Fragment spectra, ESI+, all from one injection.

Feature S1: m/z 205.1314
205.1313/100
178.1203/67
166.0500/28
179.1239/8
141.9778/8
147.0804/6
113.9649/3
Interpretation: Ion formula probably C10H18N2NaO+. It comes off at 171 s.
Peak formulas, by exact mass: 178.1203: C9H17NNaO+; 205.1313: C10H18N2NaO+ (precursor)

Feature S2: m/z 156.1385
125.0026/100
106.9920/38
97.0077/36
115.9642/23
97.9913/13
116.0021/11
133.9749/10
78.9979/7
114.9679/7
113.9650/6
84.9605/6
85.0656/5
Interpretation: Ion formula probably C9H18NO+. Possibly formed in the source. Much of the strong signal is not assigned to this ion. It comes off at 172 s.

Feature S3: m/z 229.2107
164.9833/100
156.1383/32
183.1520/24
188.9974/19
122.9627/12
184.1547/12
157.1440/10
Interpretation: Ion formula probably C12H26N3O+. The selected precursor is its M+1 isotope peak. It comes off at 172 s.

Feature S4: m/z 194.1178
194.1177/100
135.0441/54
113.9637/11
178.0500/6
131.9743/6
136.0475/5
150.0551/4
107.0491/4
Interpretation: Ion formula probably C11H16NO2+. It comes off at 173 s.
Peak formulas, by exact mass: 107.0491: C7H7O+; 135.0441: C8H7O2+; 150.0551: C8H8NO2+; 194.1177: C11H16NO2+ (precursor)

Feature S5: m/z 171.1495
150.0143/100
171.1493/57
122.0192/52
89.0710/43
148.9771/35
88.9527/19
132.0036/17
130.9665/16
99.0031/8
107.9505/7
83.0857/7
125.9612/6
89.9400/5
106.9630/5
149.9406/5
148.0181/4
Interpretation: Ion formula probably C9H19N2O+. The call may need more than this one scan. Much of the strong signal is not assigned to this ion. It comes off at 173 s.

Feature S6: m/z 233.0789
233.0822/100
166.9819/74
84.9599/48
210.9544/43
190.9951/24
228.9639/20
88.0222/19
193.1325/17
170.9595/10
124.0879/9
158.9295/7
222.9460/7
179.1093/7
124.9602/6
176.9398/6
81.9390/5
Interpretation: Likely inorganic or metal-containing ion. A better scan would help confirm this. It comes off at 174 s.

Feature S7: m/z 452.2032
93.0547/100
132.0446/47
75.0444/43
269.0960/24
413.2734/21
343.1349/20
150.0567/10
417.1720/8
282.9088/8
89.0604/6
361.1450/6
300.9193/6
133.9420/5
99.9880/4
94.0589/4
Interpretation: Likely formula C21H26N2O8 ([M+NH4]+, ion C21H30N3O8+). It comes off at 176 s.
Structure candidates for C21H26N2O8 [M+NH4]+, most likely first: 19% O=C(Nc1ccc(Cc2ccc(NC(=O)OCC(O)CO)cc2)cc1)OCC(O)CO (in silico); 81% none of these
Peak formulas, by exact mass: 75.0444: C3H7O2+; 89.0604: C4H9O2+; 93.0547: C3H9O3+; 132.0446: C8H6NO+

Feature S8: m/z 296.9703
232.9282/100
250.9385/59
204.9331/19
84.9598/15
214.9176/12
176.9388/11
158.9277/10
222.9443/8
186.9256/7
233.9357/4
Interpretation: Likely inorganic or metal-containing ion. It comes off at 177 s.

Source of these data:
Species: Zea mays
Mass spectrometer: Q-Exactive
Study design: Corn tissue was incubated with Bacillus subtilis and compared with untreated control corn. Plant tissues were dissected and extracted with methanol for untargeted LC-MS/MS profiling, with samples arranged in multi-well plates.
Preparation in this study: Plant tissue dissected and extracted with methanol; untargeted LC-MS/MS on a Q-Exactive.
Material: corn plant tissue
Extract: methanol
Treatment: untreated control
Data set: Corn-Bacillus Interaction V
Accession: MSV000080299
